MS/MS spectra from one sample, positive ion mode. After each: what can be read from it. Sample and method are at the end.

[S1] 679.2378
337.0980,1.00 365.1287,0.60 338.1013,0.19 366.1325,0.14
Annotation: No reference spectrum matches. Candidate ion formulas, none certain: C34H40NaO13+ 0.09. tR 395 s.

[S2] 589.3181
227.1265,1.00[C12H19O4+] 401.2166,0.52[C20H33O8+] 189.1122,0.43[C9H17O4+] 383.2047,0.43[C20H31O7+] 213.1122,0.41[C11H17O4+] 125.0957,0.32[C8H13O+] 379.1164,0.28 415.2268,0.21 157.0855,0.21[C8H13O3+] 245.1347,0.18[C19H17+] 571.3111,0.18[C29H47O11+] 171.1005,0.18[C9H15O3+] 553.2980,0.17[C29H45O10+] 397.2202,0.16[C21H33O7+] 381.1322,0.15 233.0809,0.13[C13H13O4+] 175.0953,0.13[C8H15O4+] 402.2148,0.12 416.2316,0.12 133.0862,0.11[C6H13O3+] 139.0751,0.11[C8H11O2+] 384.2050,0.11 153.0921,0.11[C9H13O2+] 261.1083,0.11 83.0847,0.10[C6H11+] 365.1993,0.10[C20H29O6+] 111.0797,0.10[C7H11O+] 149.0589,0.10[C9H9O2+]
Annotation: Ion formula probably C29H49O12+. tR 339 s.

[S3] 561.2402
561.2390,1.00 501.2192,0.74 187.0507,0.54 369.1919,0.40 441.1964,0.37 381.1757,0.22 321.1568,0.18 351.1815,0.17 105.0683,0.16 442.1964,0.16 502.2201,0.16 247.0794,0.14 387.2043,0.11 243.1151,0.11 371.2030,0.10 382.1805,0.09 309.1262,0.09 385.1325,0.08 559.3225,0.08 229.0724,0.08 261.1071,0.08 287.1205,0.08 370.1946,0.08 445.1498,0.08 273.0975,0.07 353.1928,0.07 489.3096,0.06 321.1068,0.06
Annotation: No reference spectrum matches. No confident formula. Neutral losses: C2H4O2 to 501.2192, C6H12O6 to 381.1757. tR 356 s.

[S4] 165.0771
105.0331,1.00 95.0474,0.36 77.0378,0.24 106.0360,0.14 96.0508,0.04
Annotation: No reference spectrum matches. Candidate ion formulas, none certain: C7H9N4O+ 0.83. tR 408 s.

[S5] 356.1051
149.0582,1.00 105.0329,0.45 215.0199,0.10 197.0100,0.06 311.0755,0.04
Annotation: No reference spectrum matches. Candidate ion formulas, none certain: C15H19FN3O4S+ 0.46; C14H18N3O8+ 0.10. tR 364 s.

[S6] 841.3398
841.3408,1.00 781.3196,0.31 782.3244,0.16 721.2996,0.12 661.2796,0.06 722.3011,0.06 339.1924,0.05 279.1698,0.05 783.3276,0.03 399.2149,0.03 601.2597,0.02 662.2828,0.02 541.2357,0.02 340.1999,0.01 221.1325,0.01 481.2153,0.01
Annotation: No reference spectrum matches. No confident formula. Neutral losses: C2H4O2 to 781.3196, C6H12O6 to 661.2796. tR 344 s.

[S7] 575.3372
337.1021,1.00 227.1266,0.67[C12H19O4+] 189.1111,0.61[C9H17O4+] 261.1078,0.61 387.2343,0.47[C20H35O7+] 125.0950,0.45[C8H13O+] 369.2235,0.31[C20H33O6+] 171.1009,0.29[C9H15O3+] 245.1366,0.29[C12H21O5+] 415.2286,0.25[C21H35O8+] 365.1364,0.19 338.1057,0.19 97.1011,0.17[C7H13+] 557.3298,0.15[C29H49O10+] 539.3178,0.14[C29H47O9+] 153.0900,0.11[C9H13O2+] 228.1314,0.10 397.2202,0.10[C21H33O7+] 262.1121,0.09 107.0850,0.08[C8H11+] 388.2372,0.07 143.1045,0.07 558.3334,0.06 295.1869,0.06 126.0988,0.05 190.1142,0.05 370.2304,0.05 416.2274,0.04
Annotation: Ion formula probably C29H51O11+. tR 344 s.

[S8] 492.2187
149.0592,1.00[C9H9O2+] 163.0749,0.62[C10H11O2+] 381.0929,0.46 233.0760,0.43 277.0650,0.40 149.0220,0.27[C8H5O3+] 105.0323,0.25[C7H5O+] 375.1384,0.11 129.0519,0.11 150.0655,0.11 193.0845,0.08[C11H13O3+] 295.1158,0.07[C15H19O6+] 215.0215,0.07 285.0623,0.06[C12H13O8+] 489.2761,0.06 150.0249,0.05 233.0359,0.05 267.0527,0.04 225.1211,0.04
Annotation: Ion C25H34NO9+, likely [M+NH4]+ of C25H30O9; structure open. Another ion of the same compound would help confirm this. tR 343 s.

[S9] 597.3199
597.3202,1.00[C29H50NaO11+ (precursor)] 409.2168,0.25[C20H34NaO7+] 595.3410,0.16 407.0553,0.11 437.2115,0.09[C21H34NaO8+] 227.1269,0.07 387.2357,0.06 410.2182,0.05 315.0893,0.04 189.1096,0.04 337.1048,0.04 211.0943,0.04[C9H16NaO4+] 438.2117,0.03 83.0859,0.03[C6H11+] 409.0669,0.03 455.2000,0.03 301.1712,0.02 97.1035,0.02 371.0753,0.02 261.1125,0.02 149.0573,0.02[C7H10NaO2+] 245.1360,0.02 313.0941,0.02[C14H17O8+] 371.2122,0.02 353.1957,0.02 279.1599,0.02
Annotation: Ion formula probably C29H50NaO11+. tR 345 s.

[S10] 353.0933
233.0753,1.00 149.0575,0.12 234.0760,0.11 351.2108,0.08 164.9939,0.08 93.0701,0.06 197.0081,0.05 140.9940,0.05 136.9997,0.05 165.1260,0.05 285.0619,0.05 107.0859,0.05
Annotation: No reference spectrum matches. Candidate ion formulas, none certain: C14H17N4O5S+ 0.16. tR 374 s.

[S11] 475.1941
149.0591,1.00[C9H9O2+] 163.0749,0.26[C10H11O2+] 105.0334,0.24[C7H5O+] 415.1817,0.11 355.1647,0.09 149.0230,0.09[C8H5O3+] 257.0990,0.09[C19H13O+] 361.1239,0.09 150.0619,0.08 261.1077,0.06 161.0329,0.05 262.1105,0.04 164.0756,0.04 233.0767,0.04
Annotation: Ion C25H31O9+, likely [M+H]+ of C25H30O9; structure open. Likely class: Benzene and substituted derivatives. Another ion of the same compound would help confirm this. tR 342 s.

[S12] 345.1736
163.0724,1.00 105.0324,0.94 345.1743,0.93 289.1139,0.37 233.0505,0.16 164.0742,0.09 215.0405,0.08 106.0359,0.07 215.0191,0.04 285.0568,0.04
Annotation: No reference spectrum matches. Candidate ion formulas, none certain: C18H25N4OS+ 0.09. Neutral losses: C4H8 to 289.1139. tR 390 s.

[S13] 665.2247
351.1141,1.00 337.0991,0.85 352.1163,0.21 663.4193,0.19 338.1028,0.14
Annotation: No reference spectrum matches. Candidate ion formulas, none certain: C35H37O13+ 0.17. tR 385 s.

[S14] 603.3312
227.1266,1.00[C12H19O4+] 415.2291,0.68[C21H35O8+] 397.2182,0.54[C21H33O7+] 189.1113,0.46[C9H17O4+] 125.0954,0.34[C8H13O+] 171.1008,0.28[C9H15O3+] 365.1323,0.26 585.3228,0.17[C30H49O11+] 398.2215,0.15 416.2330,0.14 228.1291,0.14 567.3107,0.13[C30H47O10+] 245.1369,0.12[C12H21O5+] 153.0899,0.12[C9H13O2+] 97.1004,0.10[C7H13+] 379.2089,0.10[C21H31O6+] 549.2997,0.07 261.1092,0.07 586.3289,0.06 190.1135,0.05 366.1407,0.05
Annotation: Ion formula probably C30H51O12+. Another ion of the same compound would help confirm this. tR 350 s.

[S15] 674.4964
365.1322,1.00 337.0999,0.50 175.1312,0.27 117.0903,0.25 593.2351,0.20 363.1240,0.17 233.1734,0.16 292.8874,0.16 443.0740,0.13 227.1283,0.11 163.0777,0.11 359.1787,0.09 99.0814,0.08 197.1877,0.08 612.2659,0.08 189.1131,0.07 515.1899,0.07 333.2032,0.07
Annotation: Ion formula probably C33H72NO12+. tR 358 s.

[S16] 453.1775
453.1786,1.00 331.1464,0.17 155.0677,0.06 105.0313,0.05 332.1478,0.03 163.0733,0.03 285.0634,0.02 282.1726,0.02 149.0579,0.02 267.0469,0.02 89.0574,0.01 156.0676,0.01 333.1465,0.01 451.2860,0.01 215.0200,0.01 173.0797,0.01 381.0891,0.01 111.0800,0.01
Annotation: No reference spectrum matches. Candidate ion formulas, none certain: C23H25N4O6+ 0.57. If right, neutral C23H24N4O6, [M+H]+. Under C23H25N4O6+: assigned ions: 331.1464 C21H19N2O2+, 285.0634 C13H9N4O4+, 163.0733 C5H11N2O4+, 156.0676 C7H10NO3+, 155.0677 C3H11N2O5+, 111.0800 C7H11O+, 105.0313 C2H5N2O3+. tR 404 s.

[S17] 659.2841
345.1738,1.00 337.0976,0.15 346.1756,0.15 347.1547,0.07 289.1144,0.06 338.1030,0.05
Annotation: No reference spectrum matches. No confident formula. tR 390 s.

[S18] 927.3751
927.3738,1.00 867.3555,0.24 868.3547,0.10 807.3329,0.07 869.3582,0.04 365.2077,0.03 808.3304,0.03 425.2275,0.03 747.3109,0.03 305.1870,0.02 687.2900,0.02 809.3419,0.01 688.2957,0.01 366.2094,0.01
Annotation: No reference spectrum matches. No confident formula. Neutral losses: C2H4O2 to 867.3555, C6H12O6 to 747.3109. tR 353 s.

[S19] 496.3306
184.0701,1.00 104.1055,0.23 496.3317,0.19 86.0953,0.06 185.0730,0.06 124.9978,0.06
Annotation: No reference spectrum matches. No confident formula. Fragments with one fitting formula: 104.1055 C5H14NO+, 86.0953 C5H12N+. tR 391 s.

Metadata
Sample origin: Homo sapiens
Instrument: maXis
Preparation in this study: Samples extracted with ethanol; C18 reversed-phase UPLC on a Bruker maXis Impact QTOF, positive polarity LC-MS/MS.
This injection: material: feces; method: C18 RP-UPLC maXis Impact positive mode; clinical group: healthy late preterm infant
Accession: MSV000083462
